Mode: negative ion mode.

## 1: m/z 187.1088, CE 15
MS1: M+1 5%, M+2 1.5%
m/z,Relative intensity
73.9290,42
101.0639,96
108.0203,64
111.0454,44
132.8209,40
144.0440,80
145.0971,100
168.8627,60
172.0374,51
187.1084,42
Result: Ion formula probably C8H15N2O3-. Much of the strong signal is not assigned to this ion. RT = 104 s

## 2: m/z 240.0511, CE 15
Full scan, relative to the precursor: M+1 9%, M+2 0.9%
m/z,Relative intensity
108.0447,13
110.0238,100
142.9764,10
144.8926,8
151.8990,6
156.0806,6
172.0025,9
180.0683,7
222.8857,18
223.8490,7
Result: Ion formula probably C10H10NO6-. RT = 73 s.
Possible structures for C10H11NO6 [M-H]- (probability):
  Enaminomycin B, CC(=O)CC1(O)C(=N)C(C(=O)O)=C(O)C2OC21 (0.14)
  not listed (0.86)
Annotated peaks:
  108.0447 = C6H6NO- loss of C4H4O5
  110.0238 = C5H4NO2- loss of C5H6O4

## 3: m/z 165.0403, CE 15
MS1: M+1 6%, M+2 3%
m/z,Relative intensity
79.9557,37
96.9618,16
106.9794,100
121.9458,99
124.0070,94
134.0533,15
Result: Composition C5H9O6-; not identified further. A better scan would help confirm this. Much of the strong signal is not assigned to this ion. RT = 50 s

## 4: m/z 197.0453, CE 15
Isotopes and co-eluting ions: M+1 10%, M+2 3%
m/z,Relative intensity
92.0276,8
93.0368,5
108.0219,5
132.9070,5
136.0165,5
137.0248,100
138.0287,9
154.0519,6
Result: Composition C9H9O5-; not identified further. A better scan would help confirm this. RT = 89 s.
Annotated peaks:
  137.0248 = C7H5O3- loss of C2H4O2

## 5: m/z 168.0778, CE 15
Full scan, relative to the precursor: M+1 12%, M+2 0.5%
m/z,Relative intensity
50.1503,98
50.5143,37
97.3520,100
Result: Composition C7H10N3O2-; not identified further. A better scan would help confirm this. Much of the strong signal is not assigned to this ion. RT = 44 s

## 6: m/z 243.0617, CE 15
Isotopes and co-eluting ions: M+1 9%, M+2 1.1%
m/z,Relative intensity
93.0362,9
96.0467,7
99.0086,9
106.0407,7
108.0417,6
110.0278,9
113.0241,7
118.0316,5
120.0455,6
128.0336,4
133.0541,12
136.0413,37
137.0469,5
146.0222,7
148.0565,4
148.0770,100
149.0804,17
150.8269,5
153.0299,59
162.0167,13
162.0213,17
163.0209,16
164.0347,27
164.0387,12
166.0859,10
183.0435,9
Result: Composition C9H11N2O6-; not identified further. A better scan would help confirm this. Much of the strong signal is not assigned to this ion. RT = 52 s

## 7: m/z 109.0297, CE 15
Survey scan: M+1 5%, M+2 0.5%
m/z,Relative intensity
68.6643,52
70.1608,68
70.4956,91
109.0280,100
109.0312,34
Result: Composition C6H5O2-; not identified further. May be an in-source fragment. RT = 135 s

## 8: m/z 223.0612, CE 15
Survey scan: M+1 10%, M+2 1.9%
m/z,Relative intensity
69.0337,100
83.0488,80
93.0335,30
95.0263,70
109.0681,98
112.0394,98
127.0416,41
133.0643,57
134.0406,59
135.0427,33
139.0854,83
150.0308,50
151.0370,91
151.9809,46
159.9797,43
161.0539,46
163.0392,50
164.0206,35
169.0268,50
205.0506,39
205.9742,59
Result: Ion formula probably C11H11O5-. Much of the strong signal is not assigned to this ion. RT = 136 s

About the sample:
MS platform: Waters SYNAPT G2-S
